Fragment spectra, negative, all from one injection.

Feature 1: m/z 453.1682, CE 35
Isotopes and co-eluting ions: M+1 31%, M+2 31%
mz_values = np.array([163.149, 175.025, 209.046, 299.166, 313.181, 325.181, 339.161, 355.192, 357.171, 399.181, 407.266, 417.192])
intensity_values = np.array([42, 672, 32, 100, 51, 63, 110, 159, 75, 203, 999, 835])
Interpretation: Mass differences fit HCl to 417.192, H3PO4 to 355.192. No formula scored well. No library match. Retention 89.5 min.

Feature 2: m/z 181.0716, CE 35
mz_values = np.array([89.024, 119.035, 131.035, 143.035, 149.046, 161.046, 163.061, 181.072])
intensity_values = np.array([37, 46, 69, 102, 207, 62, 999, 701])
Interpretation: Likely Mannitol, OCC(O)C(O)C(O)C(O)CO or a close isomer (C6H14O6, [M-H]-). Retention 90.0 min.
Ranked candidates for C6H14O6 [M-H]-: Mannitol, OCC(O)C(O)C(O)C(O)CO: 0.89; other: 0.11
Peak formulas, by exact mass: 119.035 = C4H7O4- loss of C2H6O2; 131.035 = C5H7O4- loss of CH6O2; 149.046 = C5H9O5- loss of CH4O; 163.061 = C6H11O5- loss of H2O; 181.072 = C6H13O6- precursor

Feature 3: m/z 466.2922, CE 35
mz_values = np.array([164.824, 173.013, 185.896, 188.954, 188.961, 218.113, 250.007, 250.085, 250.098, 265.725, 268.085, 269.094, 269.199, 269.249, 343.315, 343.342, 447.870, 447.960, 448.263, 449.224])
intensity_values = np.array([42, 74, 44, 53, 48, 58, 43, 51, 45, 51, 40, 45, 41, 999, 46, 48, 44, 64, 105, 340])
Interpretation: Best ion formula, uncertain: C22H45NO7P-. This scan alone may not settle the call. Retention 90.5 min.
Peak formulas, by exact mass: 250.085 = C9H17NO5P-; 269.249 = C17H33O2-

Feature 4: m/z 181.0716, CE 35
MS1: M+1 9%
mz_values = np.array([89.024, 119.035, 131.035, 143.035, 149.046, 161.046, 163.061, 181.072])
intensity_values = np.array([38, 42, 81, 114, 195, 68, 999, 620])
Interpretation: Likely Mannitol, OCC(O)C(O)C(O)C(O)CO or a close isomer (C6H14O6, [M-H]-). Retention 90.8 min.
Ranked candidates for C6H14O6 [M-H]-: Mannitol, OCC(O)C(O)C(O)C(O)CO: 0.89; other: 0.11
Peak formulas, by exact mass: 119.035 = C4H7O4- loss of C2H6O2; 131.035 = C5H7O4- loss of CH6O2; 149.046 = C5H9O5- loss of CH4O; 163.061 = C6H11O5- loss of H2O; 181.072 = C6H13O6- precursor

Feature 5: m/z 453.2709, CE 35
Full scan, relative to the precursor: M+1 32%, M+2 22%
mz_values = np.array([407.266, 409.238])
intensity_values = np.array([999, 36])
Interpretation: Mass differences fit CH2O2 to 407.266. Candidate ion formulas, none certain: C21H41O10- (54% of fragment height); C22H37N4O6- (54% of fragment height). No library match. Retention 91.2 min.

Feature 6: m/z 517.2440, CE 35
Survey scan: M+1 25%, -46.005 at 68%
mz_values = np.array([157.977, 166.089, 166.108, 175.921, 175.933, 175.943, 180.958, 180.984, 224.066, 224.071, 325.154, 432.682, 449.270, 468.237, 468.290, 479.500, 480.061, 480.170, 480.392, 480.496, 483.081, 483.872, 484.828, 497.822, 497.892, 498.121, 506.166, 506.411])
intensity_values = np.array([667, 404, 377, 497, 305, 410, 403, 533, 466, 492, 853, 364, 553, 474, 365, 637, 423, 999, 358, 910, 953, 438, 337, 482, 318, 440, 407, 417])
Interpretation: Best ion formula, uncertain: C28H37O9-. This ion alone may not settle the call. Some main peaks are unassigned, so the spectrum may be mixed. Retention 91.4 min.

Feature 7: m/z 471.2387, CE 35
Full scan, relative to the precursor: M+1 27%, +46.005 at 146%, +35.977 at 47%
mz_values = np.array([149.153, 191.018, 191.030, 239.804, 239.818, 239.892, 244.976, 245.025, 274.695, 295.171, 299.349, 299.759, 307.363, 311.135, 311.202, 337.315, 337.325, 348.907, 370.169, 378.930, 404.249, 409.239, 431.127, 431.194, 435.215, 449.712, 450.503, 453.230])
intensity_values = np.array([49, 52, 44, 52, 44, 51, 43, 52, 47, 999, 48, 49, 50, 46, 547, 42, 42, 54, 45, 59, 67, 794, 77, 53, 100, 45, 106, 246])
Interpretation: Best ion formula, uncertain: C27H35O7-. Retention 91.4 min.
Ranked candidates for C27H36O7 [M-H]-: 20-hydroxylucidenic acid F, CC(O)(CCC(=O)O)C1CC(=O)C2(C)C3=C(C(=O)CC12C)C1(C)CCC(=O)C(C)(C)C1CC3=O: 0.15; other: 0.85
Peak formulas, by exact mass: 295.171 = C20H23O2-; 311.202 = C21H27O2-; 409.239 = C26H33O4- loss of CH2O3; 453.230 = C27H33O6- loss of H2O

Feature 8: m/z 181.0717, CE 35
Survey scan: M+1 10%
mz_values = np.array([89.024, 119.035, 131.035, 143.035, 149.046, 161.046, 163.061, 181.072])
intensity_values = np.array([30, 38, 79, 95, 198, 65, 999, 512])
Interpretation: Likely Mannitol, OCC(O)C(O)C(O)C(O)CO or a close isomer (C6H14O6, [M-H]-). Retention 91.8 min.
Ranked candidates for C6H14O6 [M-H]-: Mannitol, OCC(O)C(O)C(O)C(O)CO: 0.89; other: 0.11
Peak formulas, by exact mass: 131.035 = C5H7O4- loss of CH6O2; 149.046 = C5H9O5- loss of CH4O; 163.061 = C6H11O5- loss of H2O; 181.072 = C6H13O6- precursor

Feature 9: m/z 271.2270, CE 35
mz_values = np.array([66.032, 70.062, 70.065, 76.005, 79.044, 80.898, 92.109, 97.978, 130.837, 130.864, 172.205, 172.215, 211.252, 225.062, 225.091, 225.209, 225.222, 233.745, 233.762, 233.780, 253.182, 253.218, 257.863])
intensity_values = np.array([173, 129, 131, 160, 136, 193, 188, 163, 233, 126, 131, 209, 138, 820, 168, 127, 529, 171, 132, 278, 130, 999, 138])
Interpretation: Best ion formula, uncertain: C16H31O3-. Some main peaks are unassigned, so the spectrum may be mixed. Retention 92.4 min.

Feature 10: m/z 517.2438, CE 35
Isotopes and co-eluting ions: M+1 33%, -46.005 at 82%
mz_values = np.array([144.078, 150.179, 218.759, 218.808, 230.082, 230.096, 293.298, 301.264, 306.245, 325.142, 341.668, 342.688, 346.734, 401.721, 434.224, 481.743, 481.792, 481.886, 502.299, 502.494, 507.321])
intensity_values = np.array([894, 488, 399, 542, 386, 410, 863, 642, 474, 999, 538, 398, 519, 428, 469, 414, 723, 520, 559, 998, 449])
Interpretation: Best ion formula, uncertain: C28H37O9-. This ion alone may not settle the call. Some main peaks are unassigned, so the spectrum may be mixed. Retention 92.6 min.

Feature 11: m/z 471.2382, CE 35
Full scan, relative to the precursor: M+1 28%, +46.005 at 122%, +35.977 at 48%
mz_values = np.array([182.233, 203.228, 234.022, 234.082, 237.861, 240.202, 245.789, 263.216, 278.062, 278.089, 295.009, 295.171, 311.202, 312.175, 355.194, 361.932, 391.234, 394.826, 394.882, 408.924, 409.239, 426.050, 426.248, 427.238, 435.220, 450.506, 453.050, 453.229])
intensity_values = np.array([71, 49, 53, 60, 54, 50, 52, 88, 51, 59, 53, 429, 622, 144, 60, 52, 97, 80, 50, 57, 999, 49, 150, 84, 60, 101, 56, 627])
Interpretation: Best ion formula, uncertain: C27H35O7-. Retention 92.7 min.
Ranked candidates for C27H36O7 [M-H]-: 20-hydroxylucidenic acid F, CC(O)(CCC(=O)O)C1CC(=O)C2(C)C3=C(C(=O)CC12C)C1(C)CCC(=O)C(C)(C)C1CC3=O: 0.13; CC1=C(O)C(=O)OC(C(C)C2CCC3(O)C4CC5OC56C(O)C=CC(=O)C6(C)C4CCC23C)C1: 0.06; other: 0.81
Peak formulas, by exact mass: 295.171 = C20H23O2-; 311.202 = C21H27O2-; 312.175 = C20H24O3-•; 409.239 = C26H33O4- loss of CH2O3; 453.229 = C27H33O6- loss of H2O

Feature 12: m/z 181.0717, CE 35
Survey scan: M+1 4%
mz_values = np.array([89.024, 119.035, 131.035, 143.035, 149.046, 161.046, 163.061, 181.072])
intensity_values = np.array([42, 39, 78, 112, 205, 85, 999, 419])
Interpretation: Likely Mannitol, OCC(O)C(O)C(O)C(O)CO or a close isomer (C6H14O6, [M-H]-). Retention 92.8 min.
Ranked candidates for C6H14O6 [M-H]-: Mannitol, OCC(O)C(O)C(O)C(O)CO: 0.89; other: 0.11
Peak formulas, by exact mass: 89.024 = C3H5O3- loss of C3H8O3; 131.035 = C5H7O4- loss of CH6O2; 149.046 = C5H9O5- loss of CH4O; 163.061 = C6H11O5- loss of H2O; 181.072 = C6H13O6- precursor

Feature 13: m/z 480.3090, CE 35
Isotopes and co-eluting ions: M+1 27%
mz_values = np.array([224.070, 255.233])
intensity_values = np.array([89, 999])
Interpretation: C23H47NO7P-; most likely C23H48NO7P as [M-H]-. No structure assigned. Retention 93.3 min.
Ranked candidates for C23H48NO7P [M-H]-: CCCCCCCCCCCCCCCC(=O)OCC(O)COP(=O)(O)OCCN(C)C: 0.30; other: 0.70
Peak formulas, by exact mass: 224.070 = C7H15NO5P-; 255.233 = C16H31O2-

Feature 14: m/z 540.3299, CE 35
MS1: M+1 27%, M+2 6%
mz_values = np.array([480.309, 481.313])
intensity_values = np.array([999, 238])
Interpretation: Best ion formula, uncertain: C25H51NO9P-. Retention 93.5 min.
Peak formulas, by exact mass: 480.309 = C23H47NO7P- loss of C2H4O2

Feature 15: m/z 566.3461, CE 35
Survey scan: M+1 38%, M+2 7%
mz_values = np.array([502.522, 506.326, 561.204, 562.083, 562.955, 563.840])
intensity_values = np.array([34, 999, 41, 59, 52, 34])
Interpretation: Mass differences fit C2H4O2 to 506.326. Candidate ion formulas, none certain: C27H53NO9P- (26% of fragment height). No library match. Retention 93.6 min.

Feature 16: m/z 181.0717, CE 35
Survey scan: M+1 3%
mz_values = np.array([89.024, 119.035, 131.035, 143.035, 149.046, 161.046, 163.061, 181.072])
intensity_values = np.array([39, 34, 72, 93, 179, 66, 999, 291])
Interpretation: Likely Mannitol, OCC(O)C(O)C(O)C(O)CO or a close isomer (C6H14O6, [M-H]-). Retention 93.7 min.
Ranked candidates for C6H14O6 [M-H]-: Mannitol, OCC(O)C(O)C(O)C(O)CO: 0.89; other: 0.11
Peak formulas, by exact mass: 131.035 = C5H7O4- loss of CH6O2; 149.046 = C5H9O5- loss of CH4O; 163.061 = C6H11O5- loss of H2O; 181.072 = C6H13O6- precursor

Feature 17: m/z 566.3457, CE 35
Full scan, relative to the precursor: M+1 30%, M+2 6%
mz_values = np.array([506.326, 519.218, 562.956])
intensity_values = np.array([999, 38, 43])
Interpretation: C27H53NO9P-; most likely C26H52NO7P as [M+HCOO]-. No structure assigned. Retention 94.5 min.
Peak formulas, by exact mass: 506.326 = C25H49NO7P- loss of C2H4O2

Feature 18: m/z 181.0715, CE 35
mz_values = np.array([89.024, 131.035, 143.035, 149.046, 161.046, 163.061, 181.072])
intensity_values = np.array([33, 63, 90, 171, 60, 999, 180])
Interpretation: Likely Mannitol, OCC(O)C(O)C(O)C(O)CO or a close isomer (C6H14O6, [M-H]-). Retention 94.6 min.
Ranked candidates for C6H14O6 [M-H]-: Mannitol, OCC(O)C(O)C(O)C(O)CO: 0.89; other: 0.11
Peak formulas, by exact mass: 131.035 = C5H7O4- loss of CH6O2; 149.046 = C5H9O5- loss of CH4O; 163.061 = C6H11O5- loss of H2O; 181.072 = C6H13O6- precursor

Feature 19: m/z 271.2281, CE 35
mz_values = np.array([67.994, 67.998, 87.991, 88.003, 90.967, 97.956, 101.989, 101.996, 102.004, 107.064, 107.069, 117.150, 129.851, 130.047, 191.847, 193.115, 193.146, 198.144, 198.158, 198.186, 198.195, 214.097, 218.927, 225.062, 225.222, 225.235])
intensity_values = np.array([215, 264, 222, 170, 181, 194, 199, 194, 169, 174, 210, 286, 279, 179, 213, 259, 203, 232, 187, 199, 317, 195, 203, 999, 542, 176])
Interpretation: Best ion formula, uncertain: C16H31O3-. Some main peaks are unassigned, so the spectrum may be mixed. Retention 94.6 min.

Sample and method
Listed for the study as a whole: Petroselinum crispum, blank sample
Mass spectrometer: LTQ-FT (Thermo Fisher Scientific)
This injection: cultivar: Paramount; organism: Petroselinum crispum; treatment: cultivation shelf grown; tissue: root
Data set: LC-MS analysis of parsley
